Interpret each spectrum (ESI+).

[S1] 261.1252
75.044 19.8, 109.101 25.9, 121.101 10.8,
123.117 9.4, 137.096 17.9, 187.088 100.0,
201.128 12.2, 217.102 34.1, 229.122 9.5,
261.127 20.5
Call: Low-mass fragments fit 137.096 C9H13O+, 123.117 C9H15+, 109.101 C8H13+, 75.044 C3H7O2+. Retention 15.2 min.

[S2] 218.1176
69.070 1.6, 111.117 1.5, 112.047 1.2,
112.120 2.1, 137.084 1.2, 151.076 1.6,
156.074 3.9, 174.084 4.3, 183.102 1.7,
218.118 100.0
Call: Low-mass fragments fit 151.076 C9H11O2+, 69.070 C5H9+. Retention 15.2 min.

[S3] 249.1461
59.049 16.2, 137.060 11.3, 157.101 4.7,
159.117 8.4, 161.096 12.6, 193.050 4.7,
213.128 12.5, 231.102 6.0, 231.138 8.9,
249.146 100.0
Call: Likely formula C13H22O3 ([M+Na]+, ion C13H22NaO3+). Another ion of the same compound would help confirm this. Retention 15.2 min.
Peak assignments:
- m/z 59.049 C3H7O+ (loss of C10H15NaO2)
- m/z 137.060 C8H9O2+ (loss of C5H13NaO)
- m/z 157.101 C12H13+ (loss of CH9NaO3)
- m/z 159.117 C12H15+ (loss of CH7NaO3)
- m/z 161.096 C11H13O+ (loss of C2H9NaO2)
- m/z 249.146 C13H22NaO3+ (precursor)

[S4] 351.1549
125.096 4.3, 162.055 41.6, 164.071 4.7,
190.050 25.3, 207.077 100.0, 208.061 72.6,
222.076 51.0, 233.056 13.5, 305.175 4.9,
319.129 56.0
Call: Ion formula probably C17H23N2O6+. Retention 15.3 min.
Peak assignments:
- m/z 125.096 C8H13O+
- m/z 162.055 C9H8NO2+ (loss of C8H15NO4)
- m/z 164.071 C9H10NO2+ (loss of C8H13NO4)
- m/z 190.050 C10H8NO3+ (loss of C7H15NO3)
- m/z 207.077 C10H11N2O3+ (loss of C7H12O3)
- m/z 208.061 C10H10NO4+ (loss of C7H13NO2)
- m/z 222.076 C11H12NO4+ (loss of C6H11NO2)
- m/z 233.056 C11H9N2O4+ (loss of C6H14O2)
- m/z 319.129 C16H19N2O5+ (loss of CH4O)

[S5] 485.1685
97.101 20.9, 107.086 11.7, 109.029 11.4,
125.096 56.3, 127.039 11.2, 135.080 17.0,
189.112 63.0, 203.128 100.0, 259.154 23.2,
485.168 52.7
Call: Ranked ion formulas (unconfirmed): C19H33O12S+, score 0.15. Low-mass fragments fit 135.080 C9H11O+, 127.039 C6H7O3+, 125.096 C8H13O+, 109.029 C6H5O2+, 107.086 C8H11+, 97.101 C7H13+. Retention 15.3 min.

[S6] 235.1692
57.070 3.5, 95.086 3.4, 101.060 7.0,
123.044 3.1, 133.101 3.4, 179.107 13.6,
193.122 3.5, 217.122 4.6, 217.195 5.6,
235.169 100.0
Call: Likely formula C15H22O2 ([M+H]+, ion C15H23O2+). Retention 15.3 min.
Peak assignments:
- m/z 57.070 C4H9+ (loss of C11H14O2)
- m/z 95.086 C7H11+ (loss of C8H12O2)
- m/z 101.060 C5H9O2+ (loss of C10H14)
- m/z 123.044 C7H7O2+ (loss of C8H16)
- m/z 133.101 C10H13+ (loss of C5H10O2)
- m/z 179.107 C11H15O2+ (loss of C4H8)
- m/z 193.122 C12H17O2+ (loss of C3H6)
- m/z 235.169 C15H23O2+ (precursor)

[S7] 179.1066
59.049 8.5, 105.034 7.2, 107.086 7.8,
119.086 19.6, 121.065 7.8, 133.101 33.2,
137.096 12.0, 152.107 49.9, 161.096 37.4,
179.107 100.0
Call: Likely formula C11H14O2 ([M+H]+, ion C11H15O2+). Retention 15.7 min.
Peak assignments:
- m/z 59.049 C3H7O+ (loss of C8H8O)
- m/z 105.034 C7H5O+ (loss of C4H10O)
- m/z 107.086 C8H11+ (loss of C3H4O2)
- m/z 119.086 C9H11+ (loss of C2H4O2)
- m/z 121.065 C8H9O+ (loss of C3H6O)
- m/z 133.101 C10H13+ (loss of CH2O2)
- m/z 137.096 C9H13O+ (loss of C2H2O)
- m/z 161.096 C11H13O+ (loss of H2O)
- m/z 179.107 C11H15O2+ (precursor)

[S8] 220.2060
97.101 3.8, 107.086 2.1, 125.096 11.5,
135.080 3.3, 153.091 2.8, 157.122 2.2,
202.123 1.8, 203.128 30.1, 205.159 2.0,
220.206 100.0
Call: Low-mass fragments fit 107.086 C8H11+, 97.101 C7H13+. Retention 15.8 min.

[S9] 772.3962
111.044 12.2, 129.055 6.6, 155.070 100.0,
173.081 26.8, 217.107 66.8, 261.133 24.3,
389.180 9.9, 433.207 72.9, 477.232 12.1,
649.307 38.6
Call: Likely formula C34H58O18 ([M+NH4]+, ion C34H62NO18+). Retention 15.9 min.
Peak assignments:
- m/z 111.044 C6H7O2+
- m/z 129.055 C6H9O3+
- m/z 155.070 C8H11O3+
- m/z 173.081 C8H13O4+
- m/z 217.107 C10H17O5+
- m/z 261.133 C12H21O6+
- m/z 389.180 C18H29O9+
- m/z 433.207 C20H33O10+
- m/z 477.232 C22H37O11+

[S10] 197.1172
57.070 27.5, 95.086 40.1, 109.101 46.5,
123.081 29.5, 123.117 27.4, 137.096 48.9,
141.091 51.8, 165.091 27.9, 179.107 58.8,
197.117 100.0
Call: Likely formula C11H16O3 ([M+H]+, ion C11H17O3+). Retention 16.0 min.
Peak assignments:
- m/z 57.070 C4H9+ (loss of C7H8O3)
- m/z 95.086 C7H11+ (loss of C4H6O3)
- m/z 109.101 C8H13+ (loss of C3H4O3)
- m/z 123.081 C8H11O+ (loss of C3H6O2)
- m/z 123.117 C9H15+ (loss of C2H2O3)
- m/z 137.096 C9H13O+ (loss of C2H4O2)
- m/z 141.091 C8H13O2+ (loss of C3H4O)
- m/z 165.091 C10H13O2+ (loss of CH4O)
- m/z 179.107 C11H15O2+ (loss of H2O)
- m/z 197.117 C11H17O3+ (precursor)

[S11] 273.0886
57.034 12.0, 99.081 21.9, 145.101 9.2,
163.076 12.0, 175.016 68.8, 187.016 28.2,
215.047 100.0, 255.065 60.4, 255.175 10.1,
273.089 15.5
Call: Ion formula probably C14H18KO3+. Another ion of the same compound would help confirm this. Retention 16.1 min.
Peak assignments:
- m/z 57.034 C3H5O+
- m/z 99.081 C6H11O+ (loss of C8H7KO2)
- m/z 145.101 C11H13+ (loss of C3H5KO3)
- m/z 163.076 C10H11O2+ (loss of C4H7KO)
- m/z 175.016 C8H8KO2+ (loss of C6H10O)
- m/z 187.016 C9H8KO2+ (loss of C5H10O)
- m/z 215.047 C11H12KO2+ (loss of C3H6O)
- m/z 273.089 C14H18KO3+ (precursor)

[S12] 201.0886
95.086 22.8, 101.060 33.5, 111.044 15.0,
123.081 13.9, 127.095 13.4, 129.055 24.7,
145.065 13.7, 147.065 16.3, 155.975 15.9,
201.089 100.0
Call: Likely formula C11H14O2 ([M+Na]+, ion C11H14NaO2+). Another ion of the same compound would help confirm this. Retention 16.2 min.
Peak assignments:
- m/z 95.086 C7H11+ (loss of C4H3NaO2)
- m/z 101.060 C5H9O2+ (loss of C6H5Na)
- m/z 111.044 C6H7O2+ (loss of C5H7Na)
- m/z 123.081 C8H11O+ (loss of C3H3NaO)
- m/z 145.065 C10H9O+ (loss of CH5NaO)
- m/z 201.089 C11H14NaO2+ (precursor)

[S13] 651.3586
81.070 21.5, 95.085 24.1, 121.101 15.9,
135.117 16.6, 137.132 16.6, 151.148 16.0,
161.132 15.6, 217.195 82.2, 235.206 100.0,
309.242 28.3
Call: Ion formula probably C31H55O14+. Retention 16.3 min.
Peak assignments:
- m/z 81.070 C6H9+
- m/z 95.085 C7H11+
- m/z 135.117 C10H15+
- m/z 137.132 C10H17+
- m/z 151.148 C11H19+
- m/z 161.132 C12H17+
- m/z 217.195 C16H25+
- m/z 235.206 C16H27O+

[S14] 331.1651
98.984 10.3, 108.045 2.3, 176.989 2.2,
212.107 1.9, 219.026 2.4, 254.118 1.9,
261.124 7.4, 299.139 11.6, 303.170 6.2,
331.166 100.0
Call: Losses from the precursor: CO to 303.170, CH4O to 299.139. Low-mass fragments fit 108.045 C6H6NO+. Retention 16.3 min.

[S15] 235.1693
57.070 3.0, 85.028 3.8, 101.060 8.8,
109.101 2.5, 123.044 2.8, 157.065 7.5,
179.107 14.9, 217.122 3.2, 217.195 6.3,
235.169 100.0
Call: Likely formula C15H22O2 ([M+H]+, ion C15H23O2+). Retention 16.4 min.
Peak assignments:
- m/z 57.070 C4H9+ (loss of C11H14O2)
- m/z 85.028 C4H5O2+ (loss of C11H18)
- m/z 101.060 C5H9O2+ (loss of C10H14)
- m/z 109.101 C8H13+ (loss of C7H10O2)
- m/z 123.044 C7H7O2+ (loss of C8H16)
- m/z 179.107 C11H15O2+ (loss of C4H8)
- m/z 235.169 C15H23O2+ (precursor)
Candidates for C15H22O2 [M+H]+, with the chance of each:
- 0.27 3,5-Ditert-butyl-4-hydroxybenzaldehyde, CC(C)(C)c1cc(C=O)cc(C(C)(C)C)c1O
- 0.07 3,5-Di-tert-butylsalicylaldehyde, CC(C)(C)c1cc(C=O)c(O)c(C(C)(C)C)c1
- 0.03 3,5-Di-tert-butylbenzoic acid, CC(C)(C)c1cc(C(=O)O)cc(C(C)(C)C)c1
- 0.63 something else

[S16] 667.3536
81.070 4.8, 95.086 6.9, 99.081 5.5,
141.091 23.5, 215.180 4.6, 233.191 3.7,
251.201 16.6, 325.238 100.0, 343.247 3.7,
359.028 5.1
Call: Low-mass fragments fit 141.091 C8H13O2+, 99.081 C6H11O+, 95.086 C7H11+. Retention 16.4 min.

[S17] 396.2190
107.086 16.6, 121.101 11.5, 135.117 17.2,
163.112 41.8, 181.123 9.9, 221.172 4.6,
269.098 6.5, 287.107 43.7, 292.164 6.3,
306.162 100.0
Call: Low-mass fragments fit 163.112 C11H15O+, 135.117 C10H15+, 107.086 C8H11+. Retention 16.5 min.

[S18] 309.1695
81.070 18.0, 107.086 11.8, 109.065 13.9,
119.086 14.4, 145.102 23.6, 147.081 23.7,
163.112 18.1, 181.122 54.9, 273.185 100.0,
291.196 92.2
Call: Composition C17H25O5+; not identified further. This scan alone may not settle the call. Retention 16.5 min.
Peak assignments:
- m/z 81.070 C6H9+
- m/z 107.086 C8H11+
- m/z 109.065 C7H9O+
- m/z 119.086 C9H11+ (loss of C8H14O5)
- m/z 145.102 C11H13+ (loss of C6H12O5)
- m/z 147.081 C10H11O+ (loss of C7H14O4)
- m/z 163.112 C11H15O+ (loss of C6H10O4)
- m/z 181.122 C11H17O2+ (loss of C6H8O3)

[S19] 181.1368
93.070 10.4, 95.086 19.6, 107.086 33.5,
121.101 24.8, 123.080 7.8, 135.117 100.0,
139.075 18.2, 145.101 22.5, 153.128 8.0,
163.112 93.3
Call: Unassigned. Retention 16.5 min.

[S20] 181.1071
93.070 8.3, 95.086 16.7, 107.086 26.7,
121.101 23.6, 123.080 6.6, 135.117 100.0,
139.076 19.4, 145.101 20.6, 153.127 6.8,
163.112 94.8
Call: Unknown. Retention 16.5 min.

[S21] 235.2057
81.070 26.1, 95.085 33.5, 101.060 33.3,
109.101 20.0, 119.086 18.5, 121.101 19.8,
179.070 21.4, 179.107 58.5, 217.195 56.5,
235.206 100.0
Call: Composition C16H27O+; not identified further. Retention 17.2 min.
Peak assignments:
- m/z 81.070 C6H9+ (loss of C10H18O)
- m/z 95.085 C7H11+ (loss of C9H16O)
- m/z 109.101 C8H13+ (loss of C8H14O)
- m/z 119.086 C9H11+ (loss of C7H16O)
- m/z 217.195 C16H25+ (loss of H2O)
- m/z 235.206 C16H27O+ (precursor)

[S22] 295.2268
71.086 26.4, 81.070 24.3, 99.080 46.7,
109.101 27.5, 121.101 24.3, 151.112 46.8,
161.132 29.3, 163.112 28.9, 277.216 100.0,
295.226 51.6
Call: Likely formula C18H30O3 ([M+H]+, ion C18H31O3+). Likely class: Fatty Acyls. Retention 17.4 min.
Peak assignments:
- m/z 71.086 C5H11+
- m/z 81.070 C6H9+
- m/z 99.080 C6H11O+ (loss of C12H20O2)
- m/z 109.101 C8H13+ (loss of C10H18O3)
- m/z 151.112 C10H15O+ (loss of C8H16O2)
- m/z 161.132 C12H17+ (loss of C6H14O3)
- m/z 163.112 C11H15O+ (loss of C7H16O2)
- m/z 277.216 C18H29O2+ (loss of H2O)
- m/z 295.226 C18H31O3+ (precursor)

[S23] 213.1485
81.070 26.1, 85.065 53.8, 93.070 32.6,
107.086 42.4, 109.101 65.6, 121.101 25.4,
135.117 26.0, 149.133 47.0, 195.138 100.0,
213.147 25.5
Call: Composition C12H21O3+; not identified further. This scan alone may not settle the call. Retention 17.7 min.
Peak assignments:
- m/z 81.070 C6H9+ (loss of C6H12O3)
- m/z 85.065 C5H9O+ (loss of C7H12O2)
- m/z 93.070 C7H9+ (loss of C5H12O3)
- m/z 107.086 C8H11+ (loss of C4H10O3)
- m/z 109.101 C8H13+ (loss of C4H8O3)
- m/z 135.117 C10H15+ (loss of C2H6O3)
- m/z 149.133 C11H17+ (loss of CH2O2 + H2O)
- m/z 195.138 C12H19O2+ (loss of H2O)
- m/z 213.147 C12H21O3+ (precursor)

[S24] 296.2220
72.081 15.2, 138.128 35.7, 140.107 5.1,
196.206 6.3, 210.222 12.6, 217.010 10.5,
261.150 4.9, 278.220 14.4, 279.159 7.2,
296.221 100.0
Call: Ion formula probably C17H30NO3+. Retention 17.9 min.
Peak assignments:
- m/z 72.081 C4H10N+
- m/z 138.128 C9H16N+ (loss of C8H14O3)
- m/z 140.107 C8H14NO+ (loss of C9H16O2)
- m/z 196.206 C13H26N+ (loss of C4H4O3)
- m/z 210.222 C14H28N+ (loss of C3H2O3)
- m/z 296.221 C17H30NO3+ (precursor)

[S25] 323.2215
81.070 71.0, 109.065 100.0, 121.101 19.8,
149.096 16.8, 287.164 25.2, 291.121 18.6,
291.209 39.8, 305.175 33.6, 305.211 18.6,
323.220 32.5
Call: A weak lead: FA 18:4;O2 methyl ester, C19H30O4, [M+H]+. Retention 17.9 min.
Peak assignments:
- m/z 81.070 C6H9+
- m/z 109.065 C7H9O+
- m/z 149.096 C10H13O+ (loss of C9H18O3)
- m/z 305.211 C19H29O3+ (loss of H2O)
- m/z 323.220 C19H31O4+ (precursor)

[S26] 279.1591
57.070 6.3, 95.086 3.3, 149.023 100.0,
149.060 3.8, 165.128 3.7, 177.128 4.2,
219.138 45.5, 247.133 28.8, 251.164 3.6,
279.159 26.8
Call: Composition C16H23O4+; not identified further. This scan alone may not settle the call. Retention 18.0 min.
Peak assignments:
- m/z 57.070 C4H9+
- m/z 149.023 C8H5O3+ (loss of C8H18O)
- m/z 177.128 C12H17O+ (loss of C4H6O3)
- m/z 219.138 C14H19O2+ (loss of C2H4O2)
- m/z 247.133 C15H19O3+ (loss of CH4O)
- m/z 279.159 C16H23O4+ (precursor)

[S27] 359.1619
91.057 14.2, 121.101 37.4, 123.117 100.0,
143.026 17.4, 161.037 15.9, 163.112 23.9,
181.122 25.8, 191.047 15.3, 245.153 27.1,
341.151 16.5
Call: Ranked ion formulas (unconfirmed): C17H28O6P+, score 0.78. Top candidate: [M+H]+ of C17H27O6P. Under C17H28O6P+: main product ions: 341.151 C17H26O5P+, 245.153 C16H21O2+, 191.047 C7H12O4P+, 181.122 C11H17O2+, 163.112 C11H15O+, 161.037 C6H10O3P+, 123.117 C9H15+. Losses from the precursor: H2O to 341.151. Retention 18.4 min.

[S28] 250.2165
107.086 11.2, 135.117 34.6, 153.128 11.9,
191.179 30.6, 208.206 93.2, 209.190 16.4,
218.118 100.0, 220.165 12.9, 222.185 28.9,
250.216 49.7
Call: Ion formula probably C16H28NO+. Retention 18.7 min.
Peak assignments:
- m/z 107.086 C8H11+ (loss of C8H17NO)
- m/z 135.117 C10H15+ (loss of C6H13NO)
- m/z 153.128 C10H17O+ (loss of C6H11N)
- m/z 191.179 C14H23+ (loss of C2H5NO)
- m/z 208.206 C14H26N+ (loss of C2H2O)
- m/z 209.190 C14H25O+ (loss of C2H3N)
- m/z 222.185 C14H24NO+ (loss of C2H4)
- m/z 250.216 C16H28NO+ (precursor)

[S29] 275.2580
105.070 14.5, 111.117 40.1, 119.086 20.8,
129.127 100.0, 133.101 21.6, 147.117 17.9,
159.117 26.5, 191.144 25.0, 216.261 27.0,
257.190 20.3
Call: Ion formula probably C16H35O3+. This spectrum alone may not be enough to confirm it. Retention 18.7 min.

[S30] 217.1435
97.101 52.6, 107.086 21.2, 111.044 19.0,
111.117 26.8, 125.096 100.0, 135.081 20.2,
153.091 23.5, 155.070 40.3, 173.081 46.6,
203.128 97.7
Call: [M+H]+ of C11H20O4; a weak lead is Dimethyl azelate, COC(=O)CCCCCCCC(=O)OC or something close to it. Likely class: Fatty Acyls. Retention 18.8 min.
Peak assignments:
- m/z 97.101 C7H13+ (loss of C4H8O4)
- m/z 107.086 C8H11+ (loss of C3H10O4)
- m/z 111.044 C6H7O2+ (loss of C5H14O2)
- m/z 111.117 C8H15+ (loss of C3H6O4)
- m/z 125.096 C8H13O+ (loss of C3H8O3)
- m/z 135.081 C9H11O+ (loss of C2H10O3)
- m/z 153.091 C9H13O2+ (loss of C2H8O2)
- m/z 155.070 C8H11O3+ (loss of C3H10O)
- m/z 173.081 C8H13O4+ (loss of C3H8)
- m/z 203.128 C10H19O4+ (loss of CH2)
Candidates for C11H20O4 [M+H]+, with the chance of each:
- 0.45 Dimethyl azelate, COC(=O)CCCCCCCC(=O)OC
- 0.04 10-Methoxy-10-oxodecanoic acid, COC(=O)CCCCCCCCC(=O)O
- 0.51 something else

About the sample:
Listed for the study as a whole: Synechococcus, environmental samples
Mass spectrometer: Q Exactive HF
Preparation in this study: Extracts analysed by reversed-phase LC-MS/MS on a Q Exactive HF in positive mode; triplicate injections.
Study design: Interlaboratory comparison of LC-MS/MS analysis of marine dissolved organic matter (DOM) and an algae extract. Samples include an algae extract, a marine DOM sample, and mixtures of the two at different ratios, with QC mix and water blanks.
Method: positive mode LC-MS/MS, Q Exactive HF
Material: algae extract
Title: DOM Interlab-LCMS 2021 - Lab24
MassIVE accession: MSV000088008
